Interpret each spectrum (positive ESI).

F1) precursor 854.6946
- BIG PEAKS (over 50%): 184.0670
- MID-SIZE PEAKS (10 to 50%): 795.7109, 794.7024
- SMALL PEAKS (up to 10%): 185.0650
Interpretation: Ion formula probably C50H97NO7P+. This scan alone may not settle the call. Some main peaks are unassigned, so the spectrum may be mixed. Elutes at 24.1 min.

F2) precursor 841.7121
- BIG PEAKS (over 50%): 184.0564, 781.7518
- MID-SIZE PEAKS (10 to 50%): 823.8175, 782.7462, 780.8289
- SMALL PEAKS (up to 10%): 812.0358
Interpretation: Ion formula probably C49H98N2O6P+. This scan alone may not settle the call. Some main peaks are unassigned, so the spectrum may be mixed. Elutes at 24.3 min.

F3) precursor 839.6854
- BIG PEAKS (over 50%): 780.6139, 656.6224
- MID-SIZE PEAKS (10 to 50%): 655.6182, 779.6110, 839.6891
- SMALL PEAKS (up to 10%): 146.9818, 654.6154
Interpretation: Ion formula probably C47H95N2NaO6P+. What was isolated is the M+2 isotope of that ion. Elutes at 24.3 min.

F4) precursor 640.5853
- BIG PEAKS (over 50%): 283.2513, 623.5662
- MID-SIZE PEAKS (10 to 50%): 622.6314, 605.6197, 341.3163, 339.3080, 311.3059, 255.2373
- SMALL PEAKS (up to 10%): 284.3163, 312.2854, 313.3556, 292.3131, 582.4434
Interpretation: Ion formula probably C39H78NO5+. Elutes at 24.3 min.

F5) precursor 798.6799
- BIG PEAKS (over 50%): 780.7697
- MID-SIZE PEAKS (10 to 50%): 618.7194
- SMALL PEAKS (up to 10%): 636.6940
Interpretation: The ion is C47H92NO8+. This scan alone may not settle the call. Some main peaks are unassigned, so the spectrum may be mixed. Elutes at 24.0 min.

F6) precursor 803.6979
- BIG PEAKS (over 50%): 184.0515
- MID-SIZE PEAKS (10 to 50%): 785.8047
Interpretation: Tentatively the lipid SM 41:0;O2 (C46H95N2O6P, [M+H]+). Elutes at 24.2 min.

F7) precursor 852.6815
- BIG PEAKS (over 50%): 184.0156 [C7H7NO3P+]
- MID-SIZE PEAKS (10 to 50%): 792.6162, 793.6652
Interpretation: Likely the lipid PC O-42:4 (C50H94NO7P, [M+H]+). This scan alone may not settle the call. Elutes at 24.1 min.

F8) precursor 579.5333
- BIG PEAKS (over 50%): 579.5342 [precursor], 95.0852 [C7H11+]
- MID-SIZE PEAKS (10 to 50%): 109.1010 [C8H13+], 123.1167 [C9H15+], 97.1009 [C7H13+], 239.2370 [C16H31O+], 137.1325 [C10H17+], 111.1166 [C8H15+]
- SMALL PEAKS (up to 10%): 267.2681 [C18H35O+], 151.1481 [C11H19+], 221.2262 [C16H29+], 125.1324 [C9H17+], 165.1637 [C12H21+], 249.2575 [C18H33+], 96.0885
Interpretation: Ion formula probably C37H71O4+. Elutes at 24.2 min.

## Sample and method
Species: Homo sapiens
MS platform: LTQ Velos ETD
Material: blood plasma
Clinical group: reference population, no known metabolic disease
Method: LC-MS/MS lipidomics positive mode
Title: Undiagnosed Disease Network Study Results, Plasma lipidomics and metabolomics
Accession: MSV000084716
